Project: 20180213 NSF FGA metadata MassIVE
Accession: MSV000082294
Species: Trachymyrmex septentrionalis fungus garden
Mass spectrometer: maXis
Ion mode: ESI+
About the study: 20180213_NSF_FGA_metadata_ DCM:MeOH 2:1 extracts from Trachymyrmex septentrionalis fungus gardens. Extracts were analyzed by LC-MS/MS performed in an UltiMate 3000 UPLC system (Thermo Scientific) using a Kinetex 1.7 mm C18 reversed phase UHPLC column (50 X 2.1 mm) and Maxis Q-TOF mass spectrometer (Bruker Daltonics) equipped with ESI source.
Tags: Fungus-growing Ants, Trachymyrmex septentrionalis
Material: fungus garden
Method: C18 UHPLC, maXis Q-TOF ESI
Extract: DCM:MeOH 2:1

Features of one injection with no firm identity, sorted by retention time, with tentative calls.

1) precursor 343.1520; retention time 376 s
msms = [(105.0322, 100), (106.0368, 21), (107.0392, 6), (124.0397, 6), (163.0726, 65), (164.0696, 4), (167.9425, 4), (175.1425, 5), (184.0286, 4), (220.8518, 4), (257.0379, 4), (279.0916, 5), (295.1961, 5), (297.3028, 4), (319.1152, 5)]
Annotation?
Tentatively Di(propylene glycol) dibenzoate, CC(COCC(C)OC(=O)c1ccccc1)OC(=O)c1ccccc1 (C20H22O5, [M+H]+). (p = 0.51).
Assigned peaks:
105.0322 C7H5O+
Structure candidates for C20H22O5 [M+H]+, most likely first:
Di(propylene glycol) dibenzoate, CC(COCC(C)OC(=O)c1ccccc1)OC(=O)c1ccccc1 51%
2-(2-benzoyloxypropoxy)propyl benzoate, CC(COC(=O)c1ccccc1)OCC(C)OC(=O)c1ccccc1 5%
3-(2-benzoyloxypropoxy)propyl benzoate, CC(COCCCOC(=O)c1ccccc1)OC(=O)c1ccccc1 5%
3-(3-benzoyloxypropoxy)propyl benzoate, O=C(OCCCOCCCOC(=O)c1ccccc1)c1ccccc1 5%
something else 34%

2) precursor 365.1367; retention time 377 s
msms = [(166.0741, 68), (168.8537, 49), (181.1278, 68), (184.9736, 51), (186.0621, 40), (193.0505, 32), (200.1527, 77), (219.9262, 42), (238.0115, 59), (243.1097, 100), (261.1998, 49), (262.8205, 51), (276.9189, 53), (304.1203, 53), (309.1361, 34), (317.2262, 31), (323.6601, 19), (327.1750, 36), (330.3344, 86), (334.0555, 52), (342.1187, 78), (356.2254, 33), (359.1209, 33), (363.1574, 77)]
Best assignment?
Composition C20H22NaO5+; not identified further. This ion alone may not settle the call.

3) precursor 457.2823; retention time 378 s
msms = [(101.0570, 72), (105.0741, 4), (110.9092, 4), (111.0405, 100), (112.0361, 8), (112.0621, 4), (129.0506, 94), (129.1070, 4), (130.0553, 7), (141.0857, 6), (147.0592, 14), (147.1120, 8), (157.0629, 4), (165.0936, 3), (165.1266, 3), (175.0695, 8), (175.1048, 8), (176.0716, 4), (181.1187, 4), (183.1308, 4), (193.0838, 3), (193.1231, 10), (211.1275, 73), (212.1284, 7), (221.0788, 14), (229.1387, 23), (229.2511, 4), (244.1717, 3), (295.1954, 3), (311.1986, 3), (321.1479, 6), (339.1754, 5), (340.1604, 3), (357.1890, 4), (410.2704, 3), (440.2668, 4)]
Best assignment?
Best ion formula, uncertain: C24H41O8+. This ion alone may not settle the call. Much of the strong signal is not assigned to this ion.

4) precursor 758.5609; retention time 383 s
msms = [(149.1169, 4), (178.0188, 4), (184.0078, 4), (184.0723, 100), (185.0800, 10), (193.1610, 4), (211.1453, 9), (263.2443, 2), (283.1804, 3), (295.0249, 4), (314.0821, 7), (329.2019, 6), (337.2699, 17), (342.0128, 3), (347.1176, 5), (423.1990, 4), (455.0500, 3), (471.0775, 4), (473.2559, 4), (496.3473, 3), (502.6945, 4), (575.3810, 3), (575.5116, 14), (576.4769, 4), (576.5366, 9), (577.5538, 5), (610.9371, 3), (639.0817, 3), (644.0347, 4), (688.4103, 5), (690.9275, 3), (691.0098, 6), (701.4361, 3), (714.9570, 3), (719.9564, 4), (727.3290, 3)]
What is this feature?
Likely the lipid PC 34:2 (C42H80NO8P, [M+H]+). A better scan would help confirm this. (p = 0.87).
Assigned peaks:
149.1169 C7H17O3+
184.0723 C5H15NO4P+
185.0800 C9H13O4+
211.1453 C9H24O3P+
575.5116 C34H72O4P+
576.5366 C37H70NO3+
577.5538 C38H73O3+

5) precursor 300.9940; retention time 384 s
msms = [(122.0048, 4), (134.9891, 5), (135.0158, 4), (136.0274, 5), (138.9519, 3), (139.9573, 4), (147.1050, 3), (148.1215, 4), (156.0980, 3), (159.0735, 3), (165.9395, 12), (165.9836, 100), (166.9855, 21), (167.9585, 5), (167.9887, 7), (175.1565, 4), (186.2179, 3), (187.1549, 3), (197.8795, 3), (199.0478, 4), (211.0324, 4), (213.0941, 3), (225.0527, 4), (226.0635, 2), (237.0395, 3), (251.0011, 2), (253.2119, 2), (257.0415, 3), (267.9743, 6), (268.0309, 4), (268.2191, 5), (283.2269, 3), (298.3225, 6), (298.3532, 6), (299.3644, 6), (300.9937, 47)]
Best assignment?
Best ion formula, uncertain: C14H9N2S3+. A better scan would help confirm this. Much of the strong signal is not assigned to this ion.

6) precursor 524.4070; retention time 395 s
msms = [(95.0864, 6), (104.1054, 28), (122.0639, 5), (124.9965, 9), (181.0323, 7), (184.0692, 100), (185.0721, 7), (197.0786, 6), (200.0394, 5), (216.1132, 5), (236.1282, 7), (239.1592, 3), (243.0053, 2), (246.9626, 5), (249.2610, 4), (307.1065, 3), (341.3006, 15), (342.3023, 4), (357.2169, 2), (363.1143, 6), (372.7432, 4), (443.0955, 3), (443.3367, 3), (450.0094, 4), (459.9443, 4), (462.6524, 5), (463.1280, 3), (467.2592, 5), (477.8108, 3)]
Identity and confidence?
Likely formula C27H58NO6P ([M+H]+, ion C27H59NO6P+). Much of the strong signal is not assigned to this ion.

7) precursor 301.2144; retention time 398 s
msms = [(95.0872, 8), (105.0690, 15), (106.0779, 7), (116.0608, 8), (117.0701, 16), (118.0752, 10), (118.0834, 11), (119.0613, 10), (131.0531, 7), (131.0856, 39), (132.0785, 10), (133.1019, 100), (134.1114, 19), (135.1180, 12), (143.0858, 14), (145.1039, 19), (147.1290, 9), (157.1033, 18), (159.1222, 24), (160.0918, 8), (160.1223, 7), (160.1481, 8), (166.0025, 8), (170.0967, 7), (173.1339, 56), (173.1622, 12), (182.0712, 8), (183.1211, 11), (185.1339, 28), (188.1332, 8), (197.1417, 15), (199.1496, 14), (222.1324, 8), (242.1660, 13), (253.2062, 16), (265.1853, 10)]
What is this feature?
Composition C20H29O2+; not identified further.

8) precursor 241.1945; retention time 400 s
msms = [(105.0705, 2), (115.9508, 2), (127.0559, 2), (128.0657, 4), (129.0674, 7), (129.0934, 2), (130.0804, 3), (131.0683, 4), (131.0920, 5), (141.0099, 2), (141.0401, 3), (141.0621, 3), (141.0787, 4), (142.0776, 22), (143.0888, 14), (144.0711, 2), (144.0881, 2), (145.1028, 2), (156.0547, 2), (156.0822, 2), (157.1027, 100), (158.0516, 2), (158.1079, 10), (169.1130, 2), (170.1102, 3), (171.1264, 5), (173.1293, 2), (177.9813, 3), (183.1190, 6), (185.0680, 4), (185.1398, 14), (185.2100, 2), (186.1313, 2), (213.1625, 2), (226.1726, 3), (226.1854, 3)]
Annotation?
Best ion formula, uncertain: C18H25+.

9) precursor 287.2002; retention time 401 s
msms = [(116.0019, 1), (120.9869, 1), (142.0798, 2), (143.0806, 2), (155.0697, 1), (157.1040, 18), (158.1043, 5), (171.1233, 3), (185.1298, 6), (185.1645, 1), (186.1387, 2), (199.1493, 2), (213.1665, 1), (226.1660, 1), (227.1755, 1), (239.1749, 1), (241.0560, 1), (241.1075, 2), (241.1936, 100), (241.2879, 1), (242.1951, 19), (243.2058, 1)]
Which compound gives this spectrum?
Best ion formula, uncertain: C19H27O2+. This ion alone may not settle the call. (p = 0.87).
Assigned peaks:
241.1936 C18H25+ loss of CH2O2

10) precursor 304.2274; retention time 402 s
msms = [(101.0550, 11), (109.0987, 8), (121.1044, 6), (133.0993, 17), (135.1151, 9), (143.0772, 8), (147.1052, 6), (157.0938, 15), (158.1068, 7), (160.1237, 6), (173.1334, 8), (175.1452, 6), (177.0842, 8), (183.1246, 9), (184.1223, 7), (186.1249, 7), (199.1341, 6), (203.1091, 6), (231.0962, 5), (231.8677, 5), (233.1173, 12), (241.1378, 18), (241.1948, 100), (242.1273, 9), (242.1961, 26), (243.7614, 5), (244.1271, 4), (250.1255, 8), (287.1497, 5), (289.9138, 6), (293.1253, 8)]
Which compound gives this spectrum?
Best ion formula, uncertain: C19H30NO2+. (p = 0.88).
Assigned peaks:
173.1334 C13H17+
241.1948 C18H25+ loss of CH5NO2

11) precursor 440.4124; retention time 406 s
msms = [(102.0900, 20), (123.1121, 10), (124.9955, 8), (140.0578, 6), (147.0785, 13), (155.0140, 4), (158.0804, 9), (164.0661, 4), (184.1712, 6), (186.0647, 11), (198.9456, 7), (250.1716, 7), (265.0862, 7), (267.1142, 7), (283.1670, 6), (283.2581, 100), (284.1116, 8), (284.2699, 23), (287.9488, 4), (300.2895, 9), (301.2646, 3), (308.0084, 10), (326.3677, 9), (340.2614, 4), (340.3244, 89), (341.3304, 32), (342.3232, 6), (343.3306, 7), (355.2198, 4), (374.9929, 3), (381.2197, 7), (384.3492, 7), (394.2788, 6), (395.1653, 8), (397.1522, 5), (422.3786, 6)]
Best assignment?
Best ion formula, uncertain: C27H54NO3+. A better scan would help confirm this.

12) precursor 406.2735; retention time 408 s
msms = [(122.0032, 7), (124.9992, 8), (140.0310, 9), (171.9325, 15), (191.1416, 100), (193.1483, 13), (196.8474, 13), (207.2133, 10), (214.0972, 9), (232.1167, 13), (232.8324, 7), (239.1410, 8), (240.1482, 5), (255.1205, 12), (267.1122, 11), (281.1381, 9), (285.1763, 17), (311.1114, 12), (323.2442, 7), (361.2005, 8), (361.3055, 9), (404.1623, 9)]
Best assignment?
Composition C27H36NO2+; not identified further. A better scan would help confirm this. Much of the strong signal is not assigned to this ion.

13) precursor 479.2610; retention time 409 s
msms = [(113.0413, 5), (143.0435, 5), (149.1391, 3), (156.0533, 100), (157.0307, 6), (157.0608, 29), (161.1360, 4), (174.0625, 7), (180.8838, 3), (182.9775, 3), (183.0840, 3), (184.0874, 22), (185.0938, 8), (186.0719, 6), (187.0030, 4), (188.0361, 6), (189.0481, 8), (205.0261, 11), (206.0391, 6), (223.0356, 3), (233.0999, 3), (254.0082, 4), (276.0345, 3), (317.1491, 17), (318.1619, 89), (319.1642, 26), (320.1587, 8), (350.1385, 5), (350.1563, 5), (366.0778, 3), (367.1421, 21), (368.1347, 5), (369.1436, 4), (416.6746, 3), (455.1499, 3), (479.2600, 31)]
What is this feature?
Best ion formula, uncertain: C25H44NaO3S2+. (p = 0.65).
Assigned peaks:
113.0413 C6H9S+
157.0307 C7H9O2S+
157.0608 C9H10NaO+
479.2600 precursor

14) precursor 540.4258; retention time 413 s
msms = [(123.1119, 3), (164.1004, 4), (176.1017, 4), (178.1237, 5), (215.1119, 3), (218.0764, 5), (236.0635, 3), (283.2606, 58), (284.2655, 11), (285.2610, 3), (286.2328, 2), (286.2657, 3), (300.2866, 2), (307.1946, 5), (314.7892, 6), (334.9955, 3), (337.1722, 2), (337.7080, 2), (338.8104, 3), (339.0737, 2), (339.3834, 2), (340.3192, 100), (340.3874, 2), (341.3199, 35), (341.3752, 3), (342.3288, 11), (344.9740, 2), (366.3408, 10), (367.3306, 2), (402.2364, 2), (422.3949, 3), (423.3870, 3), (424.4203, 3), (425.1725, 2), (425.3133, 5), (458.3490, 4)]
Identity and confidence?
Likely formula C31H57NO6 ([M+H]+, ion C31H58NO6+). Likely class: Fatty Acyls. (p = 0.77).
Assigned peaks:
178.1237 C11H16NO+
283.2606 C18H35O2+
340.3192 C21H42NO2+
458.3490 C25H48NO6+ loss of C6H10
Structure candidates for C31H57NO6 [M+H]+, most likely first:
CCCCCCCCCCCCCCCC(=O)OCCN1C(C)(C)CC(OC(=O)CCC(=O)O)CC1(C)C (in silico) 23%
something else 77%

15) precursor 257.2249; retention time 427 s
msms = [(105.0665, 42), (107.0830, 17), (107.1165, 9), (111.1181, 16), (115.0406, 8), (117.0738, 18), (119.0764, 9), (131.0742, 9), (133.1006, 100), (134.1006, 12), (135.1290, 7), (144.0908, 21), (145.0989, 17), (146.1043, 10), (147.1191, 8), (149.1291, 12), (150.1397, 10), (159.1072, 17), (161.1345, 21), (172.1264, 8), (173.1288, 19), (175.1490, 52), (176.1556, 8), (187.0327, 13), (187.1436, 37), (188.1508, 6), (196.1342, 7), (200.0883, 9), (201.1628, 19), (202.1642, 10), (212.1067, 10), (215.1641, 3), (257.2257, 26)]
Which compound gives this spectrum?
Best ion formula, uncertain: C19H29+. Possibly formed in the source. Much of the strong signal is not assigned to this ion.
